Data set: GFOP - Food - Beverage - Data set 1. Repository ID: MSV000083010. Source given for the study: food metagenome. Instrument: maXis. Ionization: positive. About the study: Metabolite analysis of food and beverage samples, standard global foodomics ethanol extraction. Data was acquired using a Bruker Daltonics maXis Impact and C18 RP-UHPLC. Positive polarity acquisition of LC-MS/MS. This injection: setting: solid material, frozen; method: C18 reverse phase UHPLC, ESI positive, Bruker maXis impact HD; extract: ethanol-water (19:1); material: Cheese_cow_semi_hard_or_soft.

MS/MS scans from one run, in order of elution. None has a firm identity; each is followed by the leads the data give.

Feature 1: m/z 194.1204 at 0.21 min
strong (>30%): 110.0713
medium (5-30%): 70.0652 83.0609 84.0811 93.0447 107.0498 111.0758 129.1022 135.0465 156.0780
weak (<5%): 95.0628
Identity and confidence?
Unknown.

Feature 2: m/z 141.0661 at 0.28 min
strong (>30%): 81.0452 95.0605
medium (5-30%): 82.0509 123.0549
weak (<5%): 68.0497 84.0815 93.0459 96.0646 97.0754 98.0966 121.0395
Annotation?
Mass differences fit H2O to 123.0549, CH2O2 to 95.0605, C2H4O2 to 81.0452. Peaks explained: 123.0549 C6H7N2O+, 97.0754 C5H9N2+, 95.0605 C5H7N2+, 81.0452 C4H5N2+, 68.0497 C4H6N+. Likely imidazole propionate, O=C(O)CCc1c[nH]cn1 (C6H8N2O2, [M+H]+).
Structure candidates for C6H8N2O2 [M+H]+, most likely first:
- imidazole propionate, O=C(O)CCc1c[nH]cn1, p=71%
- other, p=29%

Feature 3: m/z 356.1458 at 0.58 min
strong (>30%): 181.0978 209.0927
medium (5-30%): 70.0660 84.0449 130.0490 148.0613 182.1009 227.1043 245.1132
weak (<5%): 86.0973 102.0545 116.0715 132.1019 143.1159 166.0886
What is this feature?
Peaks explained: 209.0927 C10H13N2O3+, 181.0978 C9H13N2O2+, 84.0449 C4H6NO+, 70.0660 C4H8N+. Ion C15H22N3O7+, likely [M+H]+ of C15H21N3O7; structure open.
Structure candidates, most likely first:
- O=C(O)CCC(NC(=O)C1CCCN1C(=O)C1CCC(=O)N1)C(=O)O as [M+H]+ (in silico), p=18%
- Glu-Pro-Glu, NC(CCC(=O)O)C(=O)N1CCCC1C(=O)NC(CCC(=O)O)C(=O)O as [M+H-H2O]+, p=4%
- other, p=78%

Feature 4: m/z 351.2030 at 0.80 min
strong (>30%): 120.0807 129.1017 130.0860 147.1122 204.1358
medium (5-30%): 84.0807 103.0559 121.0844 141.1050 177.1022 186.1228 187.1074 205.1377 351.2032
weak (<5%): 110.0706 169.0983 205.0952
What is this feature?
[M+H]+ of C17H26N4O4; probably phenylalanylglycyllysine, NCCCCC(NC(=O)CNC(=O)C(N)Cc1ccccc1)C(=O)O or a near isomer.
Structure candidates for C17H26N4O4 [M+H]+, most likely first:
- phenylalanylglycyllysine, NCCCCC(NC(=O)CNC(=O)C(N)Cc1ccccc1)C(=O)O, p=75%
- other, p=25%

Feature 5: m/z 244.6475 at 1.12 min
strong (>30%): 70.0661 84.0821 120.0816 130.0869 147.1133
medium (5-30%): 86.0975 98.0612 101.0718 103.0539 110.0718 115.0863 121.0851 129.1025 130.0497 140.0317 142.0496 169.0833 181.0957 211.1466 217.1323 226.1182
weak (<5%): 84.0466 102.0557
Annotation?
No annotation.

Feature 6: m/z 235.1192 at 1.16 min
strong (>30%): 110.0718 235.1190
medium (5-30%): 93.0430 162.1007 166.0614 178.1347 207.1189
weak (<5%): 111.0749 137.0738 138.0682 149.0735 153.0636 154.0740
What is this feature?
Likely Cyclo(his-pro), O=C1C(Cc2cnc[nH]2)N=C(O)C2CCCN12 (C11H14N4O2, [M+H]+). Class: Carboxylic acids and derivatives. This scan alone may not settle the call.
Structure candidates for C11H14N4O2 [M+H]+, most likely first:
- Cyclo(his-pro), O=C1C(Cc2cnc[nH]2)N=C(O)C2CCCN12, p=81%
- other, p=19%

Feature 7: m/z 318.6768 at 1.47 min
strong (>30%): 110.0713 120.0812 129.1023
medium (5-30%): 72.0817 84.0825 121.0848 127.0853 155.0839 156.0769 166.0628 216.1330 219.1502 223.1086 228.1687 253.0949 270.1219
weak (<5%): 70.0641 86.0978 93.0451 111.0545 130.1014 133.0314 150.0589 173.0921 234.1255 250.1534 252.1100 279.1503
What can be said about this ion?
Low-mass fragments fit 110.0713 C5H8N3+. Often a marker: 110.0713 (histidine immonium); isomers are possible.

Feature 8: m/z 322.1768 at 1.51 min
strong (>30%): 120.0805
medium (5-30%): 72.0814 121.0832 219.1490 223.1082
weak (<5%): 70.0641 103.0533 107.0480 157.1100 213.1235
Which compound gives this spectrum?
Fragment formulas: 223.1082 C11H15N2O3+, 219.1490 C13H19N2O+, 120.0805 C8H10N+, 72.0814 C4H10N+. [M+H]+ of C16H23N3O4; probably Val-Phe-Gly, CC(C)C(N)C(=O)NC(Cc1ccccc1)C(=O)NCC(=O)O or a near isomer. Class: Polypeptides.
Structure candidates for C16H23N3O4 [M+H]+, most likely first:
- Val-Phe-Gly, CC(C)C(N)C(=O)NC(Cc1ccccc1)C(=O)NCC(=O)O, p=72%
- other, p=28%

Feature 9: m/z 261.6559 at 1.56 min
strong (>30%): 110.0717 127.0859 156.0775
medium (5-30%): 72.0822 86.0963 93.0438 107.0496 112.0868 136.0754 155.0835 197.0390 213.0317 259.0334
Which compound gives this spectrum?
Unknown.

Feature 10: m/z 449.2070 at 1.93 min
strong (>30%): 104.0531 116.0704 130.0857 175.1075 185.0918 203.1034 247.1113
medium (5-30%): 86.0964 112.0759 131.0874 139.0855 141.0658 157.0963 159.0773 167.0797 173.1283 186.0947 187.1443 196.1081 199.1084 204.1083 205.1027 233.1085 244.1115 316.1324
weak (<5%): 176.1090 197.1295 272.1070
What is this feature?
[M+H]+ of C18H32N4O7S; a weak lead is CSCCC(NC(=O)C(NC(=O)C(N)C(C)O)C(C)O)C(=O)N1CCCC1C(=O)O or something close to it. Class: Carboxylic acids and derivatives.
Structure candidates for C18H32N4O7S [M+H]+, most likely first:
- CSCCC(NC(=O)C(NC(=O)C(N)C(C)O)C(C)O)C(=O)N1CCCC1C(=O)O, p=59%
- other, p=41%

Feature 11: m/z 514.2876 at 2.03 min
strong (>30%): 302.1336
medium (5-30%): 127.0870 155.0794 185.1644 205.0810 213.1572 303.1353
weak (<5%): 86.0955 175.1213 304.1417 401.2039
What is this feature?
Best ion formula, uncertain: C23H40N5O8+.

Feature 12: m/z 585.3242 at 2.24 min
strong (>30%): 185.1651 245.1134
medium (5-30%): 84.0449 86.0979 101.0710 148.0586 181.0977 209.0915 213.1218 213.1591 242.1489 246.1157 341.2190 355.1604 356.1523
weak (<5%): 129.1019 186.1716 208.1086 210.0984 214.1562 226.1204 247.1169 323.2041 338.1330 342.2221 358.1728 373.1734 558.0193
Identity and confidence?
Low-mass fragments fit 101.0710 C4H9N2O+, 84.0449 C4H6NO+.

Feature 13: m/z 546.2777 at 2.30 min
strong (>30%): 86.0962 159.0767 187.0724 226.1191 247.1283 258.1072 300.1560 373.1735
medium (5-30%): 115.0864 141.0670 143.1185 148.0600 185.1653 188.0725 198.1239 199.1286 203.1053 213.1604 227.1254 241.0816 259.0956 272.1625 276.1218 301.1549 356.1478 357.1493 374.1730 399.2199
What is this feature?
Ion C23H40N5O10+, likely [M+H]+ of C23H39N5O10; structure open.

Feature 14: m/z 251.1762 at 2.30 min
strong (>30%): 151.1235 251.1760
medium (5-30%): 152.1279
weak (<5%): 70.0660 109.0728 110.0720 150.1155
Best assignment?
Low-mass fragments fit 151.1235 C9H15N2+. Candidate ion formulas, none certain: C14H23N2O2+, score 0.20.

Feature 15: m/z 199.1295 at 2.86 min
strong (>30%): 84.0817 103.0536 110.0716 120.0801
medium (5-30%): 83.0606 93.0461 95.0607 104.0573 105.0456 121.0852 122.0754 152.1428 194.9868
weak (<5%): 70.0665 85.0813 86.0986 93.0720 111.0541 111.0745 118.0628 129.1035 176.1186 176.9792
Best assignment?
Low-mass fragments fit 110.0716 C5H8N3+. Often a marker: 110.0716 (histidine immonium); isomers are possible.

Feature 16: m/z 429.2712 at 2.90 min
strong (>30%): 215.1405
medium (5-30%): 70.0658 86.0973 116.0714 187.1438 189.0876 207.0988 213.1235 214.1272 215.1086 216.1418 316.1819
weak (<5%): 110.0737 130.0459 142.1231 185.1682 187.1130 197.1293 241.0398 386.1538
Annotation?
Best ion formula, uncertain: C20H37N4O6+.

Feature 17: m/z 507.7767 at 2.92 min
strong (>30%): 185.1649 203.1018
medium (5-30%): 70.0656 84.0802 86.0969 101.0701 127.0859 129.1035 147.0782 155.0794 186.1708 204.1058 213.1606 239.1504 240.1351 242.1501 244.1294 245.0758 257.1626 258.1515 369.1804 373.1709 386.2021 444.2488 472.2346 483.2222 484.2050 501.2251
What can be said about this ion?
Low-mass fragments fit 86.0969 C5H12N+, 70.0656 C4H8N+. Often a marker: 86.0969 (leucine or isoleucine immonium); isomers are possible.

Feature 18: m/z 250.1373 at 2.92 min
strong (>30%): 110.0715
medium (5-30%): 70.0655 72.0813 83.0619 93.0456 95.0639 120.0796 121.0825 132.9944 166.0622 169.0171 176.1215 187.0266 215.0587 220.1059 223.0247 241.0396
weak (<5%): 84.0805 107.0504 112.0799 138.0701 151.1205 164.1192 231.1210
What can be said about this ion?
Low-mass fragments fit 110.0715 C5H8N3+, 72.0813 C4H10N+, 70.0655 C4H8N+. Often a marker: 110.0715 (histidine immonium), 70.0655 (proline immonium); isomers are possible.

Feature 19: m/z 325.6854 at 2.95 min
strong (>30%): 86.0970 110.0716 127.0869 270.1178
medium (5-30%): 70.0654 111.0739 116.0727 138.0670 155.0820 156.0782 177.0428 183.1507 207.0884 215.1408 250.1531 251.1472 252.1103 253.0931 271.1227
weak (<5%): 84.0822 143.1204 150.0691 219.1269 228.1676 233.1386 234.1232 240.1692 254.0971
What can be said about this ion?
Low-mass fragments fit 110.0716 C5H8N3+, 70.0654 C4H8N+. Often a marker: 110.0716 (histidine immonium); isomers are possible.
